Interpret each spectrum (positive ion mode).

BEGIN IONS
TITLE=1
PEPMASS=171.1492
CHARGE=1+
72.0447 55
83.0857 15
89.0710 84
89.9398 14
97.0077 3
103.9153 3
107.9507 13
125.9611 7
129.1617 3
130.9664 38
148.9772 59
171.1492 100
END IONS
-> [M+H]+ of C9H18N2O; best candidate, uncertain: 3-Cyclohexyl-1,1-dimethylurea, CN(C)C(=O)NC1CCCCC1. Confidence 0.60. Eluted at 2.1 min.
Chance of each structure for C9H18N2O [M+H]+: 3-Cyclohexyl-1,1-dimethylurea, CN(C)C(=O)NC1CCCCC1, p=0.60; something else, p=0.40
Peak formulas, by exact mass: 72.0447 C3H6NO+ (C6H13N lost); 83.0857 C6H11+ (C3H8N2O lost); 89.0710 C3H9N2O+ (C6H10 lost); 171.1492 precursor

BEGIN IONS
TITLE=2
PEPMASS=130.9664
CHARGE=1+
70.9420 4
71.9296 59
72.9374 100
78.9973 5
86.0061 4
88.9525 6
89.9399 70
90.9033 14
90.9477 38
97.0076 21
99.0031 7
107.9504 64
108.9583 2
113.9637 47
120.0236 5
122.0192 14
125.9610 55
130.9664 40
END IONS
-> Likely iron adduct ion: FeC2H5NO2+. Confidence 0.97. Eluted at 2.1 min.

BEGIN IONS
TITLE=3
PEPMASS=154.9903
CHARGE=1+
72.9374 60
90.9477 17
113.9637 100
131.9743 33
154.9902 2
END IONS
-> Likely inorganic or metal-containing ion. Confidence 0.80. Eluted at 2.1 min.

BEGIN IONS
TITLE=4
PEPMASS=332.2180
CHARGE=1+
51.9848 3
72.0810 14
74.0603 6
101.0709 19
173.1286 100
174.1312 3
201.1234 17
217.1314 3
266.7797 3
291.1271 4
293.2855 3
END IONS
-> Ion C15H30N3O5+, likely [M+H]+ of C15H29N3O5; structure open. Class: Carboxylic acids and derivatives. Confidence 0.98. Eluted at 2.1 min.
Chance of each structure for C15H29N3O5 [M+H]+: Thr-Val-Leu, CC(C)CC(NC(=O)C(NC(=O)C(N)C(C)O)C(C)C)C(=O)O, p=0.21; Thr-Val-Ile, CCC(C)C(NC(=O)C(NC(=O)C(N)C(C)O)C(C)C)C(=O)O, p=0.09; something else, p=0.70
Peak formulas, by exact mass: 72.0810 C4H10N+; 74.0603 C3H8NO+; 101.0709 C4H9N2O+; 173.1286 C8H17N2O2+; 201.1234 C9H17N2O3+

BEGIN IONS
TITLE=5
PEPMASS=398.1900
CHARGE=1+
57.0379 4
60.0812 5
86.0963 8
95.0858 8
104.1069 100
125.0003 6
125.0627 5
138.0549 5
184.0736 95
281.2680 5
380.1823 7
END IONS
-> Low-mass fragments fit 104.1069 C5H14NO+, 95.0858 C7H11+, 86.0963 C5H12N+. Formula candidates: C16H29N3NaO7+ (78% of fragment height). Eluted at 2.1 min.

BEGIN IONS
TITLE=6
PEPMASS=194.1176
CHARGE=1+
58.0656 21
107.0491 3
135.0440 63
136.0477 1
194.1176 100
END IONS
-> [M]+ of C11H16NO2; best candidate, uncertain: (4-carboxyphenyl)methyl-trimethylazanium, C[N+](C)(C)Cc1ccc(C(=O)O)cc1. Confidence 0.58. Eluted at 2.2 min.
Chance of each structure for C11H16NO2 [M]+: (4-carboxyphenyl)methyl-trimethylazanium, C[N+](C)(C)Cc1ccc(C(=O)O)cc1, p=0.58; (3-carboxyphenyl)methyl-trimethylazanium, C[N+](C)(C)Cc1cccc(C(=O)O)c1, p=0.06; something else, p=0.36
Peak formulas, by exact mass: 58.0656 C3H8N+; 107.0491 C7H7O+ (C4H9NO lost); 135.0440 C8H7O2+ (C3H9N lost); 194.1176 precursor

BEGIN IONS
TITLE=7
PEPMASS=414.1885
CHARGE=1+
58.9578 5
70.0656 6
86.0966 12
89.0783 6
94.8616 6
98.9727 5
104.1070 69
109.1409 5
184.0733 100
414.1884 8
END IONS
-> Tentatively the lipid LPC 8:1;O2 (C16H32NO9P, [M+H]+). Confidence 0.66. Eluted at 2.2 min.
Peak formulas, by exact mass: 70.0656 C4H8N+; 86.0966 C5H12N+; 104.1070 C5H14NO+; 184.0733 C5H15NO4P+; 414.1884 precursor

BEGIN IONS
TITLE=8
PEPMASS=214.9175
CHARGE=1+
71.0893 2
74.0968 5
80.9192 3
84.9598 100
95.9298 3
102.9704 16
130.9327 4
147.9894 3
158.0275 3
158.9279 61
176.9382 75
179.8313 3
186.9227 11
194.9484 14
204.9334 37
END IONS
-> Likely inorganic or metal-containing ion. Confidence 0.80. Eluted at 2.2 min.

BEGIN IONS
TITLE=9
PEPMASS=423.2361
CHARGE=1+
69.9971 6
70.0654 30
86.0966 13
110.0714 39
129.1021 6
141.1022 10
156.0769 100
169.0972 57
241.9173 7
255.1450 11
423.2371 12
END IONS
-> Ion C19H31N6O5+, likely [M+H]+ of C19H30N6O5; structure open. Class: Polypeptides. Confidence 0.87. Eluted at 2.3 min.
Chance of each structure for C19H30N6O5 [M+H]+: CC(NC(=O)C1CCCN1)C(=O)NC(C(=O)NC(Cc1cnc[nH]1)C(=O)O)C(C)C (in silico), p=0.13; CC(N)C(=O)N1CCCC1C(=O)NC(C(=O)NC(Cc1cnc[nH]1)C(=O)O)C(C)C (in silico), p=0.08; something else, p=0.79
Peak formulas, by exact mass: 70.0654 C4H8N+; 86.0966 C5H12N+; 110.0714 C5H8N3+; 129.1021 C6H13N2O+; 141.1022 C7H13N2O+; 156.0769 C6H10N3O2+; 169.0972 C8H13N2O2+; 255.1450 C11H19N4O3+; 423.2371 precursor

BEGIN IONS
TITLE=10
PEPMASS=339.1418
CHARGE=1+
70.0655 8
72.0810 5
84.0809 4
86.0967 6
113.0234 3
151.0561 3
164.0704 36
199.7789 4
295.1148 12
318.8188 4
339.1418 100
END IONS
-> Low-mass fragments fit 113.0234 C5H5O3+, 86.0967 C5H12N+, 84.0809 C5H10N+, 72.0810 C4H10N+, 70.0655 C4H8N+. Eluted at 2.4 min.

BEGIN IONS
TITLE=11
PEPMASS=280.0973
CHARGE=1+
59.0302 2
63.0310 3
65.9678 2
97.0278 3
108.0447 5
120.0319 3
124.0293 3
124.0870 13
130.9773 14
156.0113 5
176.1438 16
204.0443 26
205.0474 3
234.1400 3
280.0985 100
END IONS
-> Ion formula probably C12H19NNaO3S+. Eluted at 2.4 min.

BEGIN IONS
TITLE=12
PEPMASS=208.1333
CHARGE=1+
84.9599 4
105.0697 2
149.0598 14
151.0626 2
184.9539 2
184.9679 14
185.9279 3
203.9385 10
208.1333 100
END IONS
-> Ion formula probably C12H18NO2+. Eluted at 2.4 min.

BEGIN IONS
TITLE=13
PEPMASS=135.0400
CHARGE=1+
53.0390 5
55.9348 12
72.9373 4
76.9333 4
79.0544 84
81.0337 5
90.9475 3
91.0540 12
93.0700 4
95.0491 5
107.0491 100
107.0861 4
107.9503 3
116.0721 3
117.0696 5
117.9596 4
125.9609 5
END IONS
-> Low-mass fragments fit 81.0337 C5H5O+, 79.0544 C6H7+. Eluted at 2.4 min.

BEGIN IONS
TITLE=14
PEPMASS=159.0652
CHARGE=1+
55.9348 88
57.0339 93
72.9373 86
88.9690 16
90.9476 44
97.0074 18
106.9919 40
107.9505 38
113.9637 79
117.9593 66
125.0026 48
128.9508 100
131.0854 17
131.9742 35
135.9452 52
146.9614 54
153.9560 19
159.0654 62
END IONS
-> Ion formula probably C7H11O4+. This scan alone may not settle the call. Much of the strong signal is not assigned to this ion. Eluted at 2.5 min.

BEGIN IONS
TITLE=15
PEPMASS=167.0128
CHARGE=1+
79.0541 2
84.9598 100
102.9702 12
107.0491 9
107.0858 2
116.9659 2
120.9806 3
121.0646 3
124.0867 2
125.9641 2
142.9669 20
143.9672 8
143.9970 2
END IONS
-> Likely calcium adduct ion: CaC5H7N2O2+. Confidence 0.86. Eluted at 2.5 min.

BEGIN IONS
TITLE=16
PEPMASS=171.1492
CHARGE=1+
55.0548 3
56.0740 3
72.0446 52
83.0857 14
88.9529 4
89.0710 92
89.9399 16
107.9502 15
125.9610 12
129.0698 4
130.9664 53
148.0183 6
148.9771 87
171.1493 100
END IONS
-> [M+H]+ of C9H18N2O; best candidate, uncertain: 3-Cyclohexyl-1,1-dimethylurea, CN(C)C(=O)NC1CCCCC1. Eluted at 2.6 min.

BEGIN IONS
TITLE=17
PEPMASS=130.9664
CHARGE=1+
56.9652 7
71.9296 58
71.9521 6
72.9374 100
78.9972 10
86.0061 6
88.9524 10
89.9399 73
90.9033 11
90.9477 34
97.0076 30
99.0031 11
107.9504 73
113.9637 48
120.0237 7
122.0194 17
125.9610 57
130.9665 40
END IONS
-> Likely iron adduct ion: FeC2H5NO2+. Confidence 0.97. Eluted at 2.6 min.

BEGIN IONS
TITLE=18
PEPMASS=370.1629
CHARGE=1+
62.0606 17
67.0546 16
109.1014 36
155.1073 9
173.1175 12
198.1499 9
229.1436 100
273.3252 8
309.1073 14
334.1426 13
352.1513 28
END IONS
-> Ion C14H29NO8P+, likely [M+H]+ of C14H28NO8P; structure open. Class: Glycerophospholipids. Confidence 0.98. Eluted at 2.6 min.
Peak formulas, by exact mass: 62.0606 C2H8NO+; 67.0546 C5H7+; 109.1014 C8H13+; 155.1073 C9H15O2+; 173.1175 C9H17O3+; 198.1499 C11H20NO2+; 229.1436 C12H21O4+; 334.1426 C14H25NO6P+ (2 H2O lost); 352.1513 C14H27NO7P+ (H2O lost)

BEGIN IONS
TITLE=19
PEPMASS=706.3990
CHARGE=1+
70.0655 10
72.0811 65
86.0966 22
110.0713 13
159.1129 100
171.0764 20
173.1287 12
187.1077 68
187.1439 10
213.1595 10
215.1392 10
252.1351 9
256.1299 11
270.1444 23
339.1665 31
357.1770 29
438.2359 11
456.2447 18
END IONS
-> Ion C30H56N7O12+, likely [M+H]+ of C30H55N7O12; structure open. Confidence 0.74. Eluted at 2.6 min.
Chance of each structure for C30H55N7O12 [M+H]+: CC(C)CC(NC(=O)C(NC(=O)C(CO)NC(=O)C(NC(=O)C(NC(=O)C(N)CO)C(C)C)C(C)O)C(C)C)C(=O)NC(C(=O)O)C(C)O (in silico), p=0.17; something else, p=0.83
Peak formulas, by exact mass: 70.0655 C4H8N+; 72.0811 C4H10N+; 86.0966 C5H12N+; 110.0713 C5H8N3+; 159.1129 C7H15N2O2+; 171.0764 C7H11N2O3+; 173.1287 C8H17N2O2+; 187.1077 C8H15N2O3+; 187.1439 C9H19N2O2+; 213.1595 C11H21N2O2+; 215.1392 C10H19N2O3+; 252.1351 C12H18N3O3+; 270.1444 C12H20N3O4+; 438.2359 C20H32N5O6+

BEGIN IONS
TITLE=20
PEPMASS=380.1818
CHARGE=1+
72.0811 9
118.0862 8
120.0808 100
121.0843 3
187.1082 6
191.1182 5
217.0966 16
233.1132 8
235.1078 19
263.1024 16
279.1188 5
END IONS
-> [M+H]+ of C18H25N3O6; probably Phe-Asp-Val, CC(C)C(NC(=O)C(CC(=O)O)NC(=O)C(N)Cc1ccccc1)C(=O)O or a near isomer. Class: Carboxylic acids and derivatives. Confidence 0.72. Eluted at 2.7 min.
Chance of each structure for C18H25N3O6 [M+H]+: Phe-Asp-Val, CC(C)C(NC(=O)C(CC(=O)O)NC(=O)C(N)Cc1ccccc1)C(=O)O, p=0.72; something else, p=0.28
Peak formulas, by exact mass: 72.0811 C4H10N+; 118.0862 C5H12NO2+; 120.0808 C8H10N+; 187.1082 C8H15N2O3+; 191.1182 C11H15N2O+; 217.0966 C12H13N2O2+; 233.1132 C9H17N2O5+; 235.1078 C12H15N2O3+; 263.1024 C13H15N2O4+

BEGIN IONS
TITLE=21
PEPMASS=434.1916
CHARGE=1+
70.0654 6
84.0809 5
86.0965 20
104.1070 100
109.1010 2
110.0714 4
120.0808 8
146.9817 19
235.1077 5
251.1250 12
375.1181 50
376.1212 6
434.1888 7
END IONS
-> Tentatively the lipid LPC 9:1;O (C17H34NO8P, [M+Na]+). Confidence 0.51. Eluted at 2.7 min.
Peak formulas, by exact mass: 70.0654 C4H8N+; 84.0809 C5H10N+; 86.0965 C5H12N+; 104.1070 C5H14NO+; 120.0808 C8H10N+; 146.9817 C2H5NaO4P+; 235.1077 C8H21NaO4P+; 251.1250 C12H20NaO4+; 375.1181 C14H25NaO8P+ (C3H9N lost); 434.1888 precursor

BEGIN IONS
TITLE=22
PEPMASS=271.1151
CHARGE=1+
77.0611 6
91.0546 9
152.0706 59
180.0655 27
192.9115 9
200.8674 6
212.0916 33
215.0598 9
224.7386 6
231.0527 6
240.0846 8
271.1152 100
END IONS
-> Likely inorganic or metal-containing ion. This scan alone may not settle the call. Confidence 0.78. Eluted at 2.7 min.

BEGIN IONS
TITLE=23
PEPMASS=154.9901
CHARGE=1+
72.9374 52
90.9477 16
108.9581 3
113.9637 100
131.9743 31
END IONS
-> Likely inorganic or metal-containing ion. Confidence 0.80. Eluted at 2.7 min.

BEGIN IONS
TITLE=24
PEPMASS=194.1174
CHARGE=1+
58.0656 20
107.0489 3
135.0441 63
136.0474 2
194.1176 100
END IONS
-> [M]+ of C11H16NO2; best candidate, uncertain: (4-carboxyphenyl)methyl-trimethylazanium, C[N+](C)(C)Cc1ccc(C(=O)O)cc1. Confidence 0.58. Eluted at 2.7 min.
Chance of each structure for C11H16NO2 [M]+: (4-carboxyphenyl)methyl-trimethylazanium, C[N+](C)(C)Cc1ccc(C(=O)O)cc1, p=0.58; (3-carboxyphenyl)methyl-trimethylazanium, C[N+](C)(C)Cc1cccc(C(=O)O)c1, p=0.06; something else, p=0.36
Peak formulas, by exact mass: 58.0656 C3H8N+; 107.0489 C7H7O+ (C4H9NO lost); 135.0441 C8H7O2+ (C3H9N lost); 194.1176 precursor

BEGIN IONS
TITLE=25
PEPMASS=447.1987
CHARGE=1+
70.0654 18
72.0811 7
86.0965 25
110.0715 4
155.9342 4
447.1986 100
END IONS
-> Ion formula probably C19H32N3O7S+. The selected precursor is its M+1 isotope peak. Confidence 0.54. Eluted at 2.7 min.

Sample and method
Source: Mus musculus
Instrument: Q Exactive
Preparation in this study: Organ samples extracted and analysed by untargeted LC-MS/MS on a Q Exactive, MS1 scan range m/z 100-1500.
Sex: female
Study: ABX 3D Mouse Plates 22-28
